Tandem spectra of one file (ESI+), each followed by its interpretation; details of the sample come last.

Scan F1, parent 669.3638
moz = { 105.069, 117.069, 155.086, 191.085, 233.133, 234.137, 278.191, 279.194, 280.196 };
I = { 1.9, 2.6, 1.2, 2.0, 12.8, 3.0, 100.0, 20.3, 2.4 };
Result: Composition C42H50N2NaO4+; not identified further. Eluted at 267 s.

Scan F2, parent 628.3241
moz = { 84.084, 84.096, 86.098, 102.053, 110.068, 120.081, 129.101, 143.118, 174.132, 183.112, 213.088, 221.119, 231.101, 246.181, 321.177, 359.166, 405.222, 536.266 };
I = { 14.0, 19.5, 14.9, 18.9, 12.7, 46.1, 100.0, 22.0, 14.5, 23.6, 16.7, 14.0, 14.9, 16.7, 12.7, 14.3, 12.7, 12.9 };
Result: Low-mass fragments fit 143.118 C7H15N2O+, 120.081 C8H10N+. No formula scored well. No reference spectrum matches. Eluted at 221 s.

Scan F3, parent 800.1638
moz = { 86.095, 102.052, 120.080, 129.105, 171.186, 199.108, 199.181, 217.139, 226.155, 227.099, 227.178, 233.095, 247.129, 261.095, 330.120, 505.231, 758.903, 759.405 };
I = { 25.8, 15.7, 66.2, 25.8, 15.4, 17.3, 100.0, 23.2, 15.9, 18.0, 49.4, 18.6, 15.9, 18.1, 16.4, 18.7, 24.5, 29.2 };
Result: Low-mass fragments fit 171.186 C10H23N2+, 120.080 C8H10N+. No formula scored well. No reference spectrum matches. Eluted at 231 s.

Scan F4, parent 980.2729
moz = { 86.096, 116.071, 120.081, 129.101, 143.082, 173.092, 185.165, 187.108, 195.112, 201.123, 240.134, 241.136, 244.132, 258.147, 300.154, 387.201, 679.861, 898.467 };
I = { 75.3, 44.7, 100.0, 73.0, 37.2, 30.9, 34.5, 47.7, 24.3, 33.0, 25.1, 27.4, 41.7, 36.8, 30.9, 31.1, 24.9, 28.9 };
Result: Low-mass fragments fit 143.082 C6H11N2O2+, 116.071 C5H10NO2+, 86.096 C5H12N+. No formula scored well. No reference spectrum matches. Eluted at 352 s.

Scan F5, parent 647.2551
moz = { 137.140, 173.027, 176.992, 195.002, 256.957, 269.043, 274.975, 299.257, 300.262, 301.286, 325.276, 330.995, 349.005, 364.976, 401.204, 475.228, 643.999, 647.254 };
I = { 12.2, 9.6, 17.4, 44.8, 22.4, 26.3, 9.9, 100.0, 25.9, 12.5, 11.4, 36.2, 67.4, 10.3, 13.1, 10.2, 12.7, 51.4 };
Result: Ion formula probably C24H50NaO14P2+. Another ion of the same compound would help confirm this. Eluted at 412 s.

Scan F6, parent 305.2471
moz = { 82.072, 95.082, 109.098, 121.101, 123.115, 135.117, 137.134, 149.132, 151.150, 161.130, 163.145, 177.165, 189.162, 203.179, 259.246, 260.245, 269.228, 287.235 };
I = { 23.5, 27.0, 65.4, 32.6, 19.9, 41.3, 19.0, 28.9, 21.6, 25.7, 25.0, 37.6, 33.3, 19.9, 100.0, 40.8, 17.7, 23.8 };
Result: Losses from the precursor: H2O to 287.235. Fragment formulas: 135.117 C10H15+, 121.101 C9H13+. Composition C20H33O2+; not identified further. Some main peaks are unassigned, so the spectrum may be mixed. Eluted at 486 s.

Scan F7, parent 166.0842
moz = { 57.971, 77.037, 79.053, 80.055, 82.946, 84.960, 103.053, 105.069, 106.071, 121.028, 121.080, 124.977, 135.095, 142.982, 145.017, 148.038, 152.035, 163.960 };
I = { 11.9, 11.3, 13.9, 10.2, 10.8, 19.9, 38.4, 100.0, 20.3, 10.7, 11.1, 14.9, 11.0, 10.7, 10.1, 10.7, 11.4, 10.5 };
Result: Low-mass fragments fit 103.053 C8H7+. No formula scored well. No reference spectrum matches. Eluted at 161 s.

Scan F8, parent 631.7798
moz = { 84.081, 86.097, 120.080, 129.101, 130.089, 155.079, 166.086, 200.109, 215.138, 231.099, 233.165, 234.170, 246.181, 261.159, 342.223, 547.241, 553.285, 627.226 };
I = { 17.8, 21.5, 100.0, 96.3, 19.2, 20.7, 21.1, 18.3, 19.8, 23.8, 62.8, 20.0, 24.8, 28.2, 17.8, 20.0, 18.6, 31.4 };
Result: Low-mass fragments fit 120.080 C8H10N+, 84.081 C5H10N+. No formula scored well. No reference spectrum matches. Eluted at 231 s.

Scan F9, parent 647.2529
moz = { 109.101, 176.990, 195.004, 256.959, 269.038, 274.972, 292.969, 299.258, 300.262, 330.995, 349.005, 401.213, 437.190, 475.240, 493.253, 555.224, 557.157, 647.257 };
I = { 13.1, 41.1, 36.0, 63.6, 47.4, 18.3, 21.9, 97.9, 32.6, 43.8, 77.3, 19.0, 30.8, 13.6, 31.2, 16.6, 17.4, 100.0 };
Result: Low-mass fragments fit 109.101 C8H13+. No formula scored well. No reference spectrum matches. Eluted at 350 s.

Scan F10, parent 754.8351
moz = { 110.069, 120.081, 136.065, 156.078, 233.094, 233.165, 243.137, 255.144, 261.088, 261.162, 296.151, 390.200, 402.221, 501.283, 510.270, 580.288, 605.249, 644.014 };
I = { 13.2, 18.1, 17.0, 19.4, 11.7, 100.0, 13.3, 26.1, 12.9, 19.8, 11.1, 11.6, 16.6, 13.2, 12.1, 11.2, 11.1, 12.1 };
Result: Low-mass fragments fit 120.081 C8H10N+. No formula scored well. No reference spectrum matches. Eluted at 225 s.

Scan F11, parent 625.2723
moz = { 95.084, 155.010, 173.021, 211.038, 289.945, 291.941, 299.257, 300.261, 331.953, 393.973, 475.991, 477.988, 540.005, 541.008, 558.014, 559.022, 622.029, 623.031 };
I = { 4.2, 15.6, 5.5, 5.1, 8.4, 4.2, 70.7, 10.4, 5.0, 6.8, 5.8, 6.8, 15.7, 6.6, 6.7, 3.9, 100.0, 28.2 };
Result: Assigned ions: 299.257 C18H35O3+, 155.010 C3H8O5P+. C24H51O14P2+; most likely C24H50O14P2 as [M+H]+. No structure assigned. Some main peaks are unassigned, so the spectrum may be mixed. Eluted at 348 s.

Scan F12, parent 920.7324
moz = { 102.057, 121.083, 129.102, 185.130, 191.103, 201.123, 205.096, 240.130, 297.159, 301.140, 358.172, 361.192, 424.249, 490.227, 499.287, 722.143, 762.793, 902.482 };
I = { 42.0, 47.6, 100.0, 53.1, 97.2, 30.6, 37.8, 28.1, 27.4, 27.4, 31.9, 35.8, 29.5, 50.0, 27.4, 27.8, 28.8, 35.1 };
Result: Low-mass fragments fit 129.102 C6H13N2O+. No formula scored well. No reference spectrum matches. Eluted at 371 s.

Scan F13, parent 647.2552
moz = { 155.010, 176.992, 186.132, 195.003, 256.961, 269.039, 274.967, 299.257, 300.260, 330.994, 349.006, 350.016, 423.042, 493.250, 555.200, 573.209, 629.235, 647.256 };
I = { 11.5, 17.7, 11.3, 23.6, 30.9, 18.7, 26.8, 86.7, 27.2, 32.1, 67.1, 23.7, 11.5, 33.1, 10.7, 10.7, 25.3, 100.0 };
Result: Fragments: 299.257 C18H35O3+, 195.003 C3H9NaO6P+, 176.992 C3H7NaO5P+. C24H50NaO14P2+; most likely C24H50O14P2 as [M+Na]+. No structure assigned. Eluted at 382 s.
Possible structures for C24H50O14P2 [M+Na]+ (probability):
  0.07 CCC(C)CCCCCCCCCCC(=O)OCC(O)COP(=O)(O)OCC(O)COP(=O)(O)OCC(O)CO (in silico)
  0.03 CCCCCCCCCCCCCCC(=O)OCC(O)COP(=O)(O)OCC(O)COP(=O)(O)OCC(O)CO (in silico)
  0.90 none of these

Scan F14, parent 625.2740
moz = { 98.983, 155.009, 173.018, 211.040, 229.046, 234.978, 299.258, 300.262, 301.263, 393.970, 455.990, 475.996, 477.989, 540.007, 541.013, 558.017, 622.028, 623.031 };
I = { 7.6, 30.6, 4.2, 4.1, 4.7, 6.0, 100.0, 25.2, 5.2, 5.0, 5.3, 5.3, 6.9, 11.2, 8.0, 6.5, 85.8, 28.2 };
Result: Fragment formulas: 299.258 C18H35O3+, 229.046 C6H14O7P+, 155.009 C3H8O5P+, 98.983 H4O4P+. C24H51O14P2+; most likely C24H50O14P2 as [M+H]+. No structure assigned. Some main peaks are unassigned, so the spectrum may be mixed. Eluted at 382 s.

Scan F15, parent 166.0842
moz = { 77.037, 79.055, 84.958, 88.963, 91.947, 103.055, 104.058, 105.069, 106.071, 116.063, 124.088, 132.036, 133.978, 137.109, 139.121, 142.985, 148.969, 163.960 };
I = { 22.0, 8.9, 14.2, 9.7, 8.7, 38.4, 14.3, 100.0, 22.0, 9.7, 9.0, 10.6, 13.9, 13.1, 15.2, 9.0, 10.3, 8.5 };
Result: Low-mass fragments fit 105.069 C8H9+. No formula scored well. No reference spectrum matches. Eluted at 194 s.

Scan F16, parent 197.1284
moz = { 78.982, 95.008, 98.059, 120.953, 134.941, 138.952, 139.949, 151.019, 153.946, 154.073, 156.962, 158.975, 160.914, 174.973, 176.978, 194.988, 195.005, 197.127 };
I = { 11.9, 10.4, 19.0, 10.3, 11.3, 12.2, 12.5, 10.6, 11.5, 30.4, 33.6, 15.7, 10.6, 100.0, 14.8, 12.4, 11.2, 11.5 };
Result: No formula scored well. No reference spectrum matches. Eluted at 227 s.

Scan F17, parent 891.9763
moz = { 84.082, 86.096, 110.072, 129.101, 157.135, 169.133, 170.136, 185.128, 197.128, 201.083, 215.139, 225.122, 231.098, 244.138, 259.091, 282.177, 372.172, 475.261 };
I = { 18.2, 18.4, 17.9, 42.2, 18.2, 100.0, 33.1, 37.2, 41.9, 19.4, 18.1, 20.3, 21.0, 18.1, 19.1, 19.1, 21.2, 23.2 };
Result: Low-mass fragments fit 169.133 C9H17N2O+, 86.096 C5H12N+. No formula scored well. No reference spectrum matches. Eluted at 247 s.

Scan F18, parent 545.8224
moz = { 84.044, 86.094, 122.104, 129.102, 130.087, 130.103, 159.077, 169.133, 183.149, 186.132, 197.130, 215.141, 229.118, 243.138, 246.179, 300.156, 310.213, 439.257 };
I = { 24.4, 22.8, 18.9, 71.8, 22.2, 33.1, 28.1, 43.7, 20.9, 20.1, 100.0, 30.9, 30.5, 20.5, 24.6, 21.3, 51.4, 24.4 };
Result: Low-mass fragments fit 169.133 C9H17N2O+, 129.102 C6H13N2O+, 84.044 C4H6NO+. No formula scored well. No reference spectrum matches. Eluted at 246 s.

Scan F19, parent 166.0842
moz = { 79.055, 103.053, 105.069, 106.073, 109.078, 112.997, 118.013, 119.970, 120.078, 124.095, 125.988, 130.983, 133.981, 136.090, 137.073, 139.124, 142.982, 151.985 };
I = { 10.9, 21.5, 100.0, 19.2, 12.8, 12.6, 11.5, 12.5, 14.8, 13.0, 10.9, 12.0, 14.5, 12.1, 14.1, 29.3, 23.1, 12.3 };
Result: Losses from the precursor: CH2O2 to 120.078. Low-mass fragments fit 105.069 C8H9+. No formula scored well. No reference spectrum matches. Eluted at 257 s.

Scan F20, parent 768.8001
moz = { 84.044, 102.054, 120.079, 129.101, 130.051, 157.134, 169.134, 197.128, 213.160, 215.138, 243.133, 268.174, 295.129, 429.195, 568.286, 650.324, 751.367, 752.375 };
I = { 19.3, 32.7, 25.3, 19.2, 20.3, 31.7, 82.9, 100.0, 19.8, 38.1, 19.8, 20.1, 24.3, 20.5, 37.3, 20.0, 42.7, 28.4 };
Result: Low-mass fragments fit 169.134 C9H17N2O+, 102.054 C4H8NO2+. No formula scored well. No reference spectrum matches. Eluted at 253 s.

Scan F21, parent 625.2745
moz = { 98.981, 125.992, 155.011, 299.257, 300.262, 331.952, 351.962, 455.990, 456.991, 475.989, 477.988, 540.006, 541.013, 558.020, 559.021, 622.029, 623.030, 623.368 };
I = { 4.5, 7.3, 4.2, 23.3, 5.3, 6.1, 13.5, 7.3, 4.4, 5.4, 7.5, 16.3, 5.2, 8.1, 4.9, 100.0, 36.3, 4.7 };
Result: Ion formula probably C24H51O14P2+. This scan alone may not settle the call. Some main peaks are unassigned, so the spectrum may be mixed. Eluted at 520 s.

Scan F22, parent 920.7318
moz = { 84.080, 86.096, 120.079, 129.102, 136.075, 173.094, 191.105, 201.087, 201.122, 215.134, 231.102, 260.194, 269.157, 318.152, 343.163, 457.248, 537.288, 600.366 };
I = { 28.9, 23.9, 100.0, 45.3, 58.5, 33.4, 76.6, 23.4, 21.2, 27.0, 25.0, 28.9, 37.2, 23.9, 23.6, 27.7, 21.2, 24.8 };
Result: Low-mass fragments fit 136.075 C8H10NO+, 129.102 C6H13N2O+, 86.096 C5H12N+. No formula scored well. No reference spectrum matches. Eluted at 339 s.

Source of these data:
Acquired on: maXis
Run details: run type: blank; method: C18 reverse phase, positive ESI LC-MS/MS
